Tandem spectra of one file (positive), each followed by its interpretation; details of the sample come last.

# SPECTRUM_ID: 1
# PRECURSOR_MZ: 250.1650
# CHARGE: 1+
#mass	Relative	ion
83.0496	6	C5H7O+
87.0809	5	C5H11O+
101.0601	44	C5H9O2+
105.0914	7	C5H13O2+
111.0443	62	C6H7O2+
112.0476	4
129.0547	76	C6H9O3+
130.0580	6
147.0651	51	C6H11O4+
148.0683	4
197.1170	5	C11H17O3+ (2 H2O + NH3 lost)
215.1276	100	C11H19O4+ (H2O + NH3 lost)
216.1309	16
233.1376	15
//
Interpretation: [M+NH4]+ of C11H20O5; best candidate, uncertain: neopentyl glycol adipate, CC(C)(CO)COC(=O)CCCCC(=O)O. Estimated probability 0.63. RT = 2.8 min.
Candidates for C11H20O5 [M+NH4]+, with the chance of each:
- neopentyl glycol adipate, CC(C)(CO)COC(=O)CCCCC(=O)O 63%
- 6-(2-hydroxypentoxy)-6-oxohexanoic acid, CCCC(O)COC(=O)CCCCC(=O)O 4%
- 6-(3-hydroxypentoxy)-6-oxohexanoic acid, CCC(O)CCOC(=O)CCCCC(=O)O 4%
- 6-(5-hydroxypentoxy)-6-oxohexanoic acid, O=C(O)CCCCC(=O)OCCCCCO 3%
- other 26%

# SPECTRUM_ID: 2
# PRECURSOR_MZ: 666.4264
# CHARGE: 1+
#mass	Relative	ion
87.0446	17	C4H7O2+
89.0602	100	C4H9O2+
90.0635	5
103.0757	99	C5H11O2+ (*CCOCCOC)
104.0790	7
117.0912	7	C6H13O2+
131.0704	5	C6H11O3+
133.0860	68
134.0893	5
147.1015	38	C7H15O3+ (*CCOCCOCCOC)
177.1121	19
181.0494	6	C9H9O4+
649.3991	4
666.4275	4	precursor
//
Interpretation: [M+NH4]+ of C29H60O15, probably COCCOCCOCCOCCOCCOCCOCCOCCOCCOCCOCCOCCOCCOCCO. Estimated probability 0.72. RT = 2.8 min.
Candidates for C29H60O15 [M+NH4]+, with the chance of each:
- COCCOCCOCCOCCOCCOCCOCCOCCOCCOCCOCCOCCOCCOCCO 72%
- other 28%

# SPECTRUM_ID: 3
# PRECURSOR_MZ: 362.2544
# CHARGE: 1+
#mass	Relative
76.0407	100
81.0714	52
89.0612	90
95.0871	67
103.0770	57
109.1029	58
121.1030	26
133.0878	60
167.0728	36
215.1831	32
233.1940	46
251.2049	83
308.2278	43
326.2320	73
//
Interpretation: Composition C18H36NO6+; not identified further. This scan alone may not settle the call. Much of the strong signal is not assigned to this ion. RT = 2.8 min

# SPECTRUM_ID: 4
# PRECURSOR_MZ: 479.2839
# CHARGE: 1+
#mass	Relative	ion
89.0602	3	C4H9O2+
107.0495	14	C7H7O+
108.0528	1
131.0489	1	C9H7O+
133.0649	3	C9H9O+
133.0860	1
135.1015	1	C6H15O3+
137.0598	2	C8H9O2+
147.0805	1	C10H11O+
149.0596	1	C9H9O2+
160.0605	2
187.1116	3	C13H15O+
281.1535	1
479.2827	100	precursor
//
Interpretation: C21H44NaO10+; most likely C21H44O10 as [M+Na]+. No structure assigned. This ion alone may not settle the call. Estimated probability 0.71. RT = 2.8 min

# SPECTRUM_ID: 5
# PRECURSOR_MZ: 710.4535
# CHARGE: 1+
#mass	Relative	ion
87.0446	19	C4H7O2+
89.0602	100	C4H9O2+
90.0635	5
103.0757	98	C5H11O2+
104.0790	6
107.0494	4
117.0912	8	C6H13O2+
131.0703	5	C6H11O3+
133.0860	66
134.0893	5
147.1015	36	C7H15O3+
175.0965	4
177.1121	19
710.4561	4	precursor
//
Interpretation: [M+NH4]+ of C31H64O16; best candidate, uncertain: COCCOCCOCCOCCOCCOCCOCCOCCOCCOCCOCCOCCOCCOCCOCCO. Estimated probability 0.62. RT = 2.8 min.
Candidates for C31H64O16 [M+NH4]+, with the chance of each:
- COCCOCCOCCOCCOCCOCCOCCOCCOCCOCCOCCOCCOCCOCCOCCO 62%
- other 38%

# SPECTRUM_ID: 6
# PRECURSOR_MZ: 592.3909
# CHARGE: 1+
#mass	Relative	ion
87.0446	7	C4H7O2+
89.0602	32	C4H9O2+
90.0635	2
103.0757	100	C5H11O2+
104.0790	6
117.0912	6	C6H13O2+
133.0860	21
134.0894	2
147.1015	40	C7H15O3+
148.1049	3
177.1121	6
191.1277	3
575.3660	2
592.3975	2	precursor
//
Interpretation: [M+NH4]+ of C26H54O13; best candidate, uncertain: COCCOCCOCCOCCOCCOCCOCCOCCOCCOCCOCCOCCOC. Estimated probability 0.58. RT = 2.9 min.
Candidates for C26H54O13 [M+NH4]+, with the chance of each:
- COCCOCCOCCOCCOCCOCCOCCOCCOCCOCCOCCOCCOC 58%
- other 42%

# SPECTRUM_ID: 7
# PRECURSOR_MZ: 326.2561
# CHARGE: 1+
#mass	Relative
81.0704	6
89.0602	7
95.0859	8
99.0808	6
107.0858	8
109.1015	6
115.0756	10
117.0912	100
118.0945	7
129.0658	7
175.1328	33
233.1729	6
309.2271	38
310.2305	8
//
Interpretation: By mass alone: 129.0658 C5H9N2O2+, 117.0912 C6H13O2+, 115.0756 C6H11O2+, 109.1015 C8H13+, 107.0858 C8H11+, 99.0808 C6H11O+, 95.0859 C7H11+, 89.0602 C4H9O2+, 81.0704 C6H9+. RT = 2.9 min

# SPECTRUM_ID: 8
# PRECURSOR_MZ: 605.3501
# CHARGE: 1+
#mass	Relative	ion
87.0446	29	C4H7O2+
88.0398	38
89.0602	100	C4H9O2+
103.0394	17	C4H7O3+
103.0757	80	C5H11O2+
116.0345	82
131.0704	6	C6H11O3+
133.0860	67
147.1015	34	C7H15O3+
155.0701	15	C8H11O3+
173.0808	28	C8H13O4+
177.1120	19
248.1126	5
261.1330	7	C12H21O6+
//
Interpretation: Ion formula probably C28H54NaO12+. The call may need more than this one scan. Estimated probability 0.76. RT = 2.9 min.
Candidates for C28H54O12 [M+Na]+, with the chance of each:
- CCCCCCCCCC(=O)OCCOCCOCCOCCOCCOCCOCCOCCOCC(=O)O 52%
- other 48%

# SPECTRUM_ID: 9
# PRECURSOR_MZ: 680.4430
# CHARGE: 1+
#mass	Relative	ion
87.0446	24	C4H7O2+
89.0602	100	C4H9O2+
90.0634	4
103.0394	3
103.0757	6	C5H11O2+
107.0706	2
117.0912	2
131.0704	7	C6H11O3+
133.0860	67
134.0892	5
147.1015	4	C7H15O3+
175.0963	4	C8H15O4+
177.1120	20
221.1382	3
//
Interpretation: C30H66NO15+; most likely C30H62O15 as [M+NH4]+. No structure assigned. Likely class: Organooxygen compounds. Estimated probability 0.87. RT = 2.9 min.
Candidates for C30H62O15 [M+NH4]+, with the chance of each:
- CCOCCOCCOCCOCCOCCOCCOCCOCCOCCOCCOCCOCCOCCOCCO 43%
- OCCOCCOCCOCCOCCOCCOCCCCOCCOCCOCCOCCOCCOCCOCCO 17%
- other 40%

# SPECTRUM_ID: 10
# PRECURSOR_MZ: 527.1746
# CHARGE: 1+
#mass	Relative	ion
81.0340	2
109.0287	2
140.0467	3
153.0545	6	C8H9O3+
155.0701	4	C8H11O3+
171.0650	1
181.0494	100	C9H9O4+
182.0527	12
185.0806	14	C9H13O4+
186.0840	1
199.0599	7	C9H11O5+
275.0909	2
325.0913	6
343.1020	2
//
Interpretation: Tentatively COc1cc(C(=O)OCC2OC(Oc3cc(OC)c(OC)c(OC)c3)C(O)C(O)C2O)cc(OC)c1O or a related isomer (C24H30O13, [M+H]+). Estimated probability 0.53. RT = 2.9 min.
Candidates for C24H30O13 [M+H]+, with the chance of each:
- COc1cc(C(=O)OCC2OC(Oc3cc(OC)c(OC)c(OC)c3)C(O)C(O)C2O)cc(OC)c1O 12%
- COc1cc(OC)c(OC2OC(COC(=O)c3cc(OC)c(O)c(OC)c3)C(O)C(O)C2O)c(OC)c1 (in silico) 4%
- other 84%

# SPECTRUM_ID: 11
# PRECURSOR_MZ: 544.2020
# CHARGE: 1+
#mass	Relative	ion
87.0446	2
89.0602	9	C4H9O2+
103.0757	7	C5H11O2+
133.0859	5
140.0466	3
147.1014	3
153.0545	5	C8H9O3+
155.0701	4	C8H11O3+
181.0494	100	C9H9O4+
182.0527	11
185.0806	20	C9H13O4+
199.0599	8	C9H11O5+
325.0914	6	C15H17O8+
343.1020	4	C15H19O9+
//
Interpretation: Tentatively COc1cc(C(=O)OCC2OC(Oc3cc(OC)c(OC)c(OC)c3)C(O)C(O)C2O)cc(OC)c1O or a related isomer (C24H30O13, [M+NH4]+). Estimated probability 0.53. RT = 2.9 min.
Candidates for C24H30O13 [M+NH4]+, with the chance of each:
- COc1cc(C(=O)OCC2OC(Oc3cc(OC)c(OC)c(OC)c3)C(O)C(O)C2O)cc(OC)c1O 38%
- other 62%

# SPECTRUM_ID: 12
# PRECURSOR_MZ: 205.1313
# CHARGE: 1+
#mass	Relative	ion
119.0855	2
123.0806	2
137.0960	3	C9H13O+ (CH5N2Na lost)
145.0647	7
147.0438	3
147.1169	2
149.0961	7	C10H13O+ (H5N2Na lost)
161.0960	5
178.1201	62	C9H17NNaO+ (HCN lost)
179.0702	4
179.1234	7
189.0912	2
189.1276	3
205.1312	100	precursor
//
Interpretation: Ion formula probably C10H18N2NaO+. Estimated probability 0.85. RT = 2.9 min

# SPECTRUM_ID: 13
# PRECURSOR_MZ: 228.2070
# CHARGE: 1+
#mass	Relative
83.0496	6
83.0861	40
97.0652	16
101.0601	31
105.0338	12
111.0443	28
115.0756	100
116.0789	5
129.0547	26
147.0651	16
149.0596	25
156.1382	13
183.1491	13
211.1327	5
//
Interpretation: Ion formula probably C12H26N3O+. This scan alone may not settle the call. Much of the strong signal is not assigned to this ion. RT = 2.9 min

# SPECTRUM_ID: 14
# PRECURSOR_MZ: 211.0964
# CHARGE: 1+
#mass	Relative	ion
95.0495	3
98.9845	2
105.0337	61	C7H5O+ benzoyl
106.0370	5
149.0595	100	C9H9O2+ (*CCOC(=O)c1ccccc1)
150.0628	13
//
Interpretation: [M+H]+ of C11H14O4, probably 2-(2-Hydroxyethoxy)ethyl benzoate, O=C(OCCOCCO)c1ccccc1. Estimated probability 0.76. RT = 2.9 min.
Candidates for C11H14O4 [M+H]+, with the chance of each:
- 2-(2-Hydroxyethoxy)ethyl benzoate, O=C(OCCOCCO)c1ccccc1 76%
- other 24%

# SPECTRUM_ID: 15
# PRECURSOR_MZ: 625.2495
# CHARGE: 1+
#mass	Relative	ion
137.0596	3
140.0467	3
155.0701	4	C8H11O3+
181.0494	100	C9H9O4+
182.0528	11
184.0732	2
193.0858	2
199.0600	7	C9H11O5+
247.1326	3
265.1432	13	C15H21O4+
266.1463	2
325.0914	4	C15H17O8+
343.1018	5
567.3355	3
//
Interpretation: Tentatively COc1cc(C(=O)OCC2OC(OC3CC4(C)COC(C)(C3)C4(O)C=CC(C)=CC(=O)O)C(O)C(O)C2O)cc(OC)c1O or a related isomer (C30H40O14, [M+H]+). Estimated probability 0.64. RT = 3.0 min.
Candidates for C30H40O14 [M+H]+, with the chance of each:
- COc1cc(C(=O)OCC2OC(OC3CC4(C)COC(C)(C3)C4(O)C=CC(C)=CC(=O)O)C(O)C(O)C2O)cc(OC)c1O 64%
- other 36%

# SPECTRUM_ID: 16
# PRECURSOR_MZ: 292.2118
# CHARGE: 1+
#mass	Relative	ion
93.0703	35	C7H9+
99.0444	89	C5H7O2+
107.0858	57	C8H11+
109.1015	47	C8H13+
119.0857	37	C9H11+
123.0805	67	C8H11O+
125.0962	73	C8H13O+
127.1118	50	C8H15O+
130.0863	100	C6H12NO2+
133.1011	40
135.1168	67	C10H15+
147.1167	48	C11H15+
153.0909	42	C9H13O2+
155.1066	37	C9H15O2+
//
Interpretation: Ion formula probably C14H30NO5+. This ion alone may not settle the call. Estimated probability 0.69. RT = 3.0 min

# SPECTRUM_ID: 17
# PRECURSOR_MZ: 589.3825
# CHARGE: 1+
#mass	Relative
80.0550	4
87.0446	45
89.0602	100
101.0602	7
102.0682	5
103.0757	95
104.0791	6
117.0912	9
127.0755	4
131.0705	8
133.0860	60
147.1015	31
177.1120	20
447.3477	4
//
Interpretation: By mass alone: 147.1015 C7H15O3+, 131.0705 C6H11O3+, 117.0912 C6H13O2+, 103.0757 C5H11O2+, 101.0602 C5H9O2+, 89.0602 C4H9O2+, 87.0446 C4H7O2+. RT = 3.0 min

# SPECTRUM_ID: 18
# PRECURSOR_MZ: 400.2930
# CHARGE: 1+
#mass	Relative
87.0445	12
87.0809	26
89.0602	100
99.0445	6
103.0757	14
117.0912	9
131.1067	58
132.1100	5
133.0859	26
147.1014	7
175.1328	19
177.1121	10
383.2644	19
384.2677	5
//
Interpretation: By mass alone: 147.1014 C7H15O3+, 131.1067 C7H15O2+, 117.0912 C6H13O2+, 103.0757 C5H11O2+, 99.0445 C5H7O2+, 89.0602 C4H9O2+, 87.0809 C5H11O+, 87.0445 C4H7O2+. RT = 3.1 min

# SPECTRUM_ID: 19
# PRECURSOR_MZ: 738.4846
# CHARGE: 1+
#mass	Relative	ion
87.0446	20	C4H7O2+
89.0602	100	C4H9O2+
90.0634	5
101.0601	4
103.0757	9	C5H11O2+
117.0912	3
131.0703	6	C6H11O3+
133.0859	69
134.0892	5
147.1015	7	C7H15O3+
175.0963	3
177.1120	18
191.1275	3
221.1379	3
//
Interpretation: C33H72NO16+; most likely C33H68O16 as [M+NH4]+. No structure assigned. Estimated probability 0.80. RT = 3.1 min.
Candidates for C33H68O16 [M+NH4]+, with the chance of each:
- CCCOCCOCCOCCOCCOCCOCCOCCOCCOCCOCCOCCOCCOCCOCCOCCO 20%
- other 80%

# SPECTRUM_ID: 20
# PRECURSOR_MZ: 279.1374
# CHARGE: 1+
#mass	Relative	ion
107.0494	11	C7H7O+
117.0702	9	C9H9+
135.0804	10	C9H11O+
199.0753	9	C13H11O2+ (C6H8 lost)
211.0752	60	C14H11O2+ (C5H8 lost)
212.0785	10
223.0753	9	C15H11O2+ (C4H8 lost)
225.0908	55	C15H13O2+ (C4H6 lost)
226.0941	10
232.1693	27
233.1726	10
237.0907	58	C16H13O2+ (C3H6 lost)
238.0947	12
279.1375	100	precursor
//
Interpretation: Tentatively Oc1ccc2cc1Oc1ccc(cc1)CCC=CC=CC2 or a related isomer (C19H18O2, [M+H]+). Estimated probability 0.51. RT = 3.1 min.
Candidates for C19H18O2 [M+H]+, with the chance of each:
- Oc1ccc2cc1Oc1ccc(cc1)CCC=CC=CC2 41%
- Oc1ccc2cc1-c1cc(ccc1O)CCC=CC=CC2 3%
- other 56%

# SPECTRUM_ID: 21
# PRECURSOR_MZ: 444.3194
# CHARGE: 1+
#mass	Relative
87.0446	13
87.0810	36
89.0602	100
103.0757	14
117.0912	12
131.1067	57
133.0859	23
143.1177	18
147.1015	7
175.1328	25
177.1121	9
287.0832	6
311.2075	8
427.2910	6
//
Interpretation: By mass alone: 147.1015 C7H15O3+, 143.1177 C7H15N2O+, 131.1067 C7H15O2+, 117.0912 C6H13O2+, 103.0757 C5H11O2+, 89.0602 C4H9O2+, 87.0810 C5H11O+, 87.0446 C4H7O2+. RT = 3.1 min

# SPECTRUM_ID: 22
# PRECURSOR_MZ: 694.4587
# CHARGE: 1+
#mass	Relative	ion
87.0446	8	C4H7O2+
89.0602	28	C4H9O2+
103.0757	100	C5H11O2+
104.0790	6
117.0912	6	C6H13O2+
129.0910	2
131.0704	2
133.0859	18
147.1015	39	C7H15O3+
148.1048	3
161.1170	2
177.1120	5
191.1276	3
694.4604	2	precursor
//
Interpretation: C31H68NO15+; most likely C31H64O15 as [M+NH4]+. No structure assigned. This scan alone may not settle the call. Estimated probability 0.78. RT = 3.1 min

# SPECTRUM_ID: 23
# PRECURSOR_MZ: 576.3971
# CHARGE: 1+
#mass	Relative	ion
87.0445	6	C4H7O2+
89.0602	23	C4H9O2+
101.0601	2
103.0757	100	C5H11O2+
104.0790	6
117.0912	6	C6H13O2+
129.0910	2
131.1066	2
133.0859	14
147.1015	42	C7H15O3+
148.1048	3
161.1169	2
177.1121	4
191.1275	3
//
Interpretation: C26H58NO12+; most likely C26H54O12 as [M+NH4]+. No structure assigned. Estimated probability 0.75. RT = 3.2 min.
Candidates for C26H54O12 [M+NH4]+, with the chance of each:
- COCCOCCOCCOCCOCCOCCOCCOCCOCCOCCOCCOC(C)C 47%
- CCCOCCOCCOCCOCCOCCOCCOCCOCCOCCOCCOCCOC 10%
- CCOCCOCCOCCOCCOCCOCCOCCOCCOCCOCCOCCOCC 3%
- other 40%

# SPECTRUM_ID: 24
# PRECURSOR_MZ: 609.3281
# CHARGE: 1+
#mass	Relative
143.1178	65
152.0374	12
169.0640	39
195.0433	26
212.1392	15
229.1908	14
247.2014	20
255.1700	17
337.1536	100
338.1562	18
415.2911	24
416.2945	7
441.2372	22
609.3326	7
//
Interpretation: By mass alone: 143.1178 C7H15N2O+. RT = 3.2 min

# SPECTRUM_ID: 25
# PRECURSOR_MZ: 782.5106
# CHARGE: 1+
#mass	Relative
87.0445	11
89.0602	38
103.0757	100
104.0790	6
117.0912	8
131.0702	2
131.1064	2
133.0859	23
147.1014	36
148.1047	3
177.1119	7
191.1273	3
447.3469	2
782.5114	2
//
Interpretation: By mass alone: 147.1014 C7H15O3+, 117.0912 C6H13O2+, 103.0757 C5H11O2+, 89.0602 C4H9O2+, 87.0445 C4H7O2+. RT = 3.2 min

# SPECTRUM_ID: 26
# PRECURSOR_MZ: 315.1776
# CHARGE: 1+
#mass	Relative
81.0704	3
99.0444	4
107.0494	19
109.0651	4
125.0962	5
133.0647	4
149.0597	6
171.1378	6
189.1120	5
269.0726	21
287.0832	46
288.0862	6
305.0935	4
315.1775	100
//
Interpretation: By mass alone: 125.0962 C8H13O+, 109.0651 C7H9O+, 107.0494 C7H7O+, 99.0444 C5H7O2+, 81.0704 C6H9+. RT = 3.2 min

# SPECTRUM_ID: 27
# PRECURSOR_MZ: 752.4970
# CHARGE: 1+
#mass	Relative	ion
87.0446	27	C4H7O2+
89.0602	100	C4H9O2+
90.0634	4
101.0601	6	C5H9O2+
103.0757	20	C5H11O2+
117.0911	4
131.0704	5	C6H11O3+
133.0860	65
134.0892	4
147.1015	14	C7H15O3+
177.1120	17
191.1275	5	C9H19O4+
221.1384	3
447.3461	3
//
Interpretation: C34H74NO16+; most likely C34H70O16 as [M+NH4]+. No structure assigned. Estimated probability 0.81. RT = 3.2 min

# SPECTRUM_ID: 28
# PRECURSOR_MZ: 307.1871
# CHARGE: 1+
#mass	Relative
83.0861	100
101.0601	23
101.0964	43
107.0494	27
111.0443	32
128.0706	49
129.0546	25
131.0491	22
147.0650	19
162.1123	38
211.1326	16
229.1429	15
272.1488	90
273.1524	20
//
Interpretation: By mass alone: 162.1123 C7H16NO3+, 129.0546 C6H9O3+, 128.0706 C6H10NO2+, 111.0443 C6H7O2+, 107.0494 C7H7O+, 101.0964 C6H13O+, 101.0601 C5H9O2+, 83.0861 C6H11+. RT = 3.2 min

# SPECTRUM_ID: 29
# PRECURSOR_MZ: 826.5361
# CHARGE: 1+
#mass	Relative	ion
81.0340	3
87.0446	12	C4H7O2+
89.0602	39	C4H9O2+
103.0757	100	C5H11O2+
104.0790	5
117.0912	7	C6H13O2+
129.0926	2
131.0705	3
133.0860	26
147.1015	39	C7H15O3+
148.1069	3
177.1120	7
191.1280	2
826.5336	2	precursor
//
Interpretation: Ion formula probably C37H80NO18+. Estimated probability 0.63. RT = 3.2 min.
Candidates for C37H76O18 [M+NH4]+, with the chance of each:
- CCOCCOCCOCCOCCOCCOCCOCCOCCOCCOCCOCCOCCOCCOCCOCCOCCOCCOC 13%
- other 87%

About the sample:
Listed for the study as a whole: Homo sapiens, environmental samples
MS platform: Orbitrap (Q-Exactive)
Study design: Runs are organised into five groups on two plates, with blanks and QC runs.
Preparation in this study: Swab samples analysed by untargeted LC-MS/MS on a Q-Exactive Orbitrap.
Material: swab
